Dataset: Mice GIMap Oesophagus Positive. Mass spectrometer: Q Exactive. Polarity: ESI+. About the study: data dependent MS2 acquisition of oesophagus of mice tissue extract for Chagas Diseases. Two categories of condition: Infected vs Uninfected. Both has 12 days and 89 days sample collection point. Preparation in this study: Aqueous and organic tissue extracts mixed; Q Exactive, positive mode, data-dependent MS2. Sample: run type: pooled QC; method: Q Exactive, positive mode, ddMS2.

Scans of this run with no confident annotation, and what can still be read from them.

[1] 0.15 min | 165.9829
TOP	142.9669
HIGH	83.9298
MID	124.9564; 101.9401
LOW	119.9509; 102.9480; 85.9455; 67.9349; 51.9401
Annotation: Reads as inorganic or metal-containing ion.

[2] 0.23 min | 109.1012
TOP	109.1012 [C8H13+ precursor]; 67.0544 [C5H7+ (C3H6 lost)]
HIGH	86.0064; 81.0699 [C6H9+ (C2H4 lost)]; 67.9350
MID	81.0335; 79.0543 [C6H7+ (C2H6 lost)]; 77.0012; 55.0546 [C4H7+ (C4H6 lost)]
LOW	65.0387
Annotation: Best ion formula, uncertain: C8H13+.

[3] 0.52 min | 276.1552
TOP	173.1284 [C8H17N2O2+]; 86.0965 [C5H12N+]
HIGH	252.9191; 201.1236 [C9H17N2O3+ (C2H5NO2 lost)]; 120.0806 [C8H10N+]; 85.0285 [C4H5O2+]; 84.0808 [C5H10N+]; 72.0807 [C4H10N+]; 70.0652 [C4H8N+]; 60.0447 [C2H6NO+]
Annotation: Ion C11H22N3O5+, likely [M+H]+ of C11H21N3O5; structure open.
Chance of each structure for C11H21N3O5 [M+H]+: Ser-Ile-Gly, CCC(C)C(NC(=O)C(N)CO)C(=O)NCC(=O)O: 0.20; Gly-Ser-Ile, CCC(C)C(NC(=O)C(CO)NC(=O)CN)C(=O)O: 0.09; Ser-Gly-Ile, CCC(C)C(NC(=O)CNC(=O)C(N)CO)C(=O)O: 0.08; Ser-Leu-Gly, CC(C)CC(NC(=O)C(N)CO)C(=O)NCC(=O)O: 0.04; none of these: 0.59

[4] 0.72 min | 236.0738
TOP	236.0739 [C12H14NO2S+ precursor]
HIGH	221.0502 [C11H11NO2S+•]; 203.0941 [C12H13NO2+•]
MID	213.0114; 194.9305; 172.0757 [C11H10NO+ (CH4OS lost)]; 171.1043 [C12H13N+•]; 160.0757 [C10H10NO+ (C2H4OS lost)]; 156.0807 [C11H10N+ (CH4O2S lost)]; 132.9040
Annotation: Ion C12H14NO2S+, likely [M+H]+ of C12H13NO2S; structure open.

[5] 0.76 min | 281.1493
TOP	136.0757 [C8H10NO+]; 72.0808 [C4H10N+]
HIGH	120.0808 [C8H10N+]
MID	281.1490 [C14H21N2O4+ precursor]; 182.0814 [C9H12NO3+ (C5H9NO lost)]; 119.0492 [C8H7O+]; 95.0854 [C7H11+]; 91.0543 [C7H7+]; 84.0806 [C5H10N+]; 55.0546 [C4H7+]
Annotation: [M+H]+ of C14H20N2O4; probably Val-Tyr, CC(C)C(N)C(=O)NC(Cc1ccc(O)cc1)C(=O)O or a near isomer. Likely class: Carboxylic acids and derivatives.
Chance of each structure for C14H20N2O4 [M+H]+: Val-Tyr, CC(C)C(N)C(=O)NC(Cc1ccc(O)cc1)C(=O)O: 0.22; CCCC(N)C(=O)NC(Cc1ccc(O)cc1)C(=O)O: 0.05; none of these: 0.73

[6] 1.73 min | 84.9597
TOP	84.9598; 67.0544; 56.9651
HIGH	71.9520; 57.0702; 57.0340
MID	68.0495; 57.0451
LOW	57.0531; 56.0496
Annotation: Neutral losses: CO to 56.9651.

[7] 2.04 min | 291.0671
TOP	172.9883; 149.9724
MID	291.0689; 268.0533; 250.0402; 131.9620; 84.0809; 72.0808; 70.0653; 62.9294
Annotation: Fragments with one fitting formula: 84.0809 C5H10N+, 72.0808 C4H10N+, 70.0653 C4H8N+.

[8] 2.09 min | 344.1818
TOP	70.0652 [C4H8N+]
HIGH	86.0964 [C5H12N+]
MID	344.1808 [C15H26N3O6+ precursor]; 213.0873 [C9H13N2O4+]; 136.0759 [C8H10NO+]; 129.1023 [C6H13N2O+]; 110.0713 [C5H8N3+]; 84.0808 [C5H10N+]; 84.0444 [C4H6NO+]; 72.0808 [C4H10N+]
Annotation: Ion C15H26N3O6+, likely [M+H]+ of C15H25N3O6; structure open.
Chance of each structure for C15H25N3O6 [M+H]+: Pro-Asp-Ile, CCC(C)C(NC(=O)C(CC(=O)O)NC(=O)C1CCCN1)C(=O)O: 0.20; Ile-Pro-Asp, CCC(C)C(N)C(=O)N1CCCC1C(=O)NC(CC(=O)O)C(=O)O: 0.04; none of these: 0.76

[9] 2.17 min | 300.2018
TOP	86.0965; 70.0652
HIGH	283.1753 [C12H27O7+ (NH3 lost)]; 133.0859 [C6H13O3+]; 116.0707; 89.0598 [C4H9O2+]; 84.0809; 72.0809
MID	129.1023; 110.0713
Annotation: Best ion formula, uncertain: C12H30NO7+. Another ion of the same compound would help confirm this.

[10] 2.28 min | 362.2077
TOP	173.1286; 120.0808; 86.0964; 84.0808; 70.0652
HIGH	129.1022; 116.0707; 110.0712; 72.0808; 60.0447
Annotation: Fragments with one fitting formula: 173.1286 C8H17N2O2+, 129.1022 C6H13N2O+, 120.0808 C8H10N+, 116.0707 C5H10NO2+, 110.0712 C5H8N3+, 86.0964 C5H12N+, 84.0808 C5H10N+, 72.0808 C4H10N+, 70.0652 C4H8N+, 60.0447 C2H6NO+. Possible markers: 120.0808 (phenylalanine immonium), 110.0712 (histidine immonium), 86.0964 (leucine or isoleucine immonium). Tentative formulas, best first: C19H28N3O4+ (score 0.49, explains 95%).

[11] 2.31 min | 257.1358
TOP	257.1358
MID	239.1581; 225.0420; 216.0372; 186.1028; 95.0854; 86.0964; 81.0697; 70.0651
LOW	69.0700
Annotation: Fragments with one fitting formula: 95.0854 C7H11+, 86.0964 C5H12N+, 81.0697 C6H9+, 70.0651 C4H8N+, 69.0700 C5H9+. Possible markers: 86.0964 (leucine or isoleucine immonium), 70.0651 (proline immonium).

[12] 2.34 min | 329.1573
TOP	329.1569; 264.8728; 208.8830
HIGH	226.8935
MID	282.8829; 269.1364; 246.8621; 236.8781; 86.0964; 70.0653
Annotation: Neutral losses: C2H4O2 to 269.1364. Fragments with one fitting formula: 86.0964 C5H12N+, 70.0653 C4H8N+. Possible markers: 86.0964 (leucine or isoleucine immonium), 70.0653 (proline immonium).

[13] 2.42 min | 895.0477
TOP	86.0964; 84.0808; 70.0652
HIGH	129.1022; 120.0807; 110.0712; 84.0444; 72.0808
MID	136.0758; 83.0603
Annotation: Fragments with one fitting formula: 136.0758 C8H10NO+, 129.1022 C6H13N2O+, 120.0807 C8H10N+, 110.0712 C5H8N3+, 86.0964 C5H12N+, 84.0808 C5H10N+, 84.0444 C4H6NO+, 83.0603 C4H7N2+, 72.0808 C4H10N+, 70.0652 C4H8N+. Possible markers: 120.0807 (phenylalanine immonium), 110.0712 (histidine immonium), 86.0964 (leucine or isoleucine immonium).

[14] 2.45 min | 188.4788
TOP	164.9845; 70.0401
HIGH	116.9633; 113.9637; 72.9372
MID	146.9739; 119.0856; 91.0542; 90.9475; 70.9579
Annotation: No confident match or formula.

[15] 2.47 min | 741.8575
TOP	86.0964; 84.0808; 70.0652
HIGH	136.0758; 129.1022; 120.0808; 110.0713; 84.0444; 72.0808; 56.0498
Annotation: Fragments with one fitting formula: 136.0758 C8H10NO+, 129.1022 C6H13N2O+, 120.0808 C8H10N+, 110.0713 C5H8N3+, 86.0964 C5H12N+, 84.0808 C5H10N+, 84.0444 C4H6NO+, 72.0808 C4H10N+, 70.0652 C4H8N+, 56.0498 C3H6N+. Possible markers: 136.0758 (tyrosine immonium), 120.0808 (phenylalanine immonium), 110.0713 (histidine immonium).

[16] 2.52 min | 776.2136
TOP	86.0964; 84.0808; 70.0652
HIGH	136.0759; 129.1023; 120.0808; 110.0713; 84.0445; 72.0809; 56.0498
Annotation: Fragments with one fitting formula: 136.0759 C8H10NO+, 129.1023 C6H13N2O+, 120.0808 C8H10N+, 110.0713 C5H8N3+, 86.0964 C5H12N+, 84.0808 C5H10N+, 84.0445 C4H6NO+, 72.0809 C4H10N+, 70.0652 C4H8N+, 56.0498 C3H6N+. Possible markers: 136.0759 (tyrosine immonium), 120.0808 (phenylalanine immonium), 110.0713 (histidine immonium).

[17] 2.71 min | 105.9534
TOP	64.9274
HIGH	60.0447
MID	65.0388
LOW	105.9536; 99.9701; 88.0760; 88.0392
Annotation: Unknown.

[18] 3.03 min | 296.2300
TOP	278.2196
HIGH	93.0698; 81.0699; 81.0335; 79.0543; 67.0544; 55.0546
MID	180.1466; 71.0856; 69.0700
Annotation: The ion is C18H31O3+. What was isolated is the M+1 isotope of that ion.

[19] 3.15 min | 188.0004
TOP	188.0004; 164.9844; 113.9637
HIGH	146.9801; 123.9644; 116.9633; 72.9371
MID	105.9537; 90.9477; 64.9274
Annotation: Reads as inorganic or metal-containing ion.

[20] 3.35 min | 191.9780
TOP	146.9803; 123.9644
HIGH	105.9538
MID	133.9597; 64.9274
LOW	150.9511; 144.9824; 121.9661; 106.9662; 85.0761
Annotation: Tentative formulas, best first: C5H6NO3S2+ (score 0.80, explains 61%). If right, neutral C5H5NO3S2, [M+H]+.

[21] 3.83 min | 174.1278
TOP	174.1277 [C12H16N+ precursor]
HIGH	132.0808 [C9H10N+ (C3H6 lost)]
MID	159.1042 [C11H13N+•]; 146.0963 [C10H12N+ (C2H4 lost)]; 145.0884 [C10H11N+•]; 144.0806 [C10H10N+ (C2H6 lost)]; 133.0634; 118.0650 [C8H8N+ (C4H8 lost)]; 111.0552
LOW	115.0753
Annotation: Likely 2,2,4-Trimethyl-1,2-dihydroquinoline, CC1=CC(C)(C)Nc2ccccc21 (C12H15N, [M+H]+). Likely class: Quinolines and derivatives.
Chance of each structure for C12H15N [M+H]+: 2,2,4-Trimethyl-1,2-dihydroquinoline, CC1=CC(C)(C)Nc2ccccc21: 0.82; none of these: 0.18

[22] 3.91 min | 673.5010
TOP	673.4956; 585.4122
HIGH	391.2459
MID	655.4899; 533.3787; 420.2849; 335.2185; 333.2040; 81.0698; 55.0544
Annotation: Neutral losses: H2O to 655.4899. Fragments with one fitting formula: 81.0698 C6H9+, 55.0544 C4H7+.

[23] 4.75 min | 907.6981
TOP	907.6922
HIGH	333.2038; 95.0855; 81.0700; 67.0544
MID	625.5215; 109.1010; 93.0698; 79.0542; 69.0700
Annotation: Fragments with one fitting formula: 109.1010 C8H13+, 95.0855 C7H11+, 93.0698 C7H9+, 81.0700 C6H9+, 79.0542 C6H7+, 69.0700 C5H9+, 67.0544 C5H7+.

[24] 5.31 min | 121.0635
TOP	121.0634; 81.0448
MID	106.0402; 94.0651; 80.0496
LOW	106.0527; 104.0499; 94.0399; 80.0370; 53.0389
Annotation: Fragments with one fitting formula: 106.0402 C5H4N3+, 81.0448 C4H5N2+, 80.0496 C5H6N+.

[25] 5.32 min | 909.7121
TOP	909.7113 [C55H98NaO8+ precursor]
HIGH	95.0855 [C7H11+]; 81.0699 [C6H9+]; 67.0543 [C5H7+]
MID	333.2031 [C18H30NaO4+]; 109.1015 [C8H13+]; 83.0855 [C6H11+]; 79.0542 [C6H7+]; 71.0857 [C5H11+]; 69.0700 [C5H9+]
Annotation: Best ion formula, uncertain: C55H98NaO8+.

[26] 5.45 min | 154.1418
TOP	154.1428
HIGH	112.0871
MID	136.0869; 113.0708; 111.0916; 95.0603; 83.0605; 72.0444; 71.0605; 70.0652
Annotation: Best ion formula, uncertain: C9H17N2+. What was isolated is the M+1 isotope of that ion.

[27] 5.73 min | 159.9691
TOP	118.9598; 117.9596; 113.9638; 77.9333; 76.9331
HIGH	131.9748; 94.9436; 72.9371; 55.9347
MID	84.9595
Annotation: Reads as inorganic or metal-containing ion.

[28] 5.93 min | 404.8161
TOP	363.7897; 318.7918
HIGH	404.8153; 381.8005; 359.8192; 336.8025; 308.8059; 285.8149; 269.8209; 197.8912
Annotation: Reads as inorganic or metal-containing ion.

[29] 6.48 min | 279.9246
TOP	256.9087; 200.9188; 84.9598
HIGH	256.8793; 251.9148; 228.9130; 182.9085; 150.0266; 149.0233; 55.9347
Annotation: Reads as inorganic or metal-containing ion.
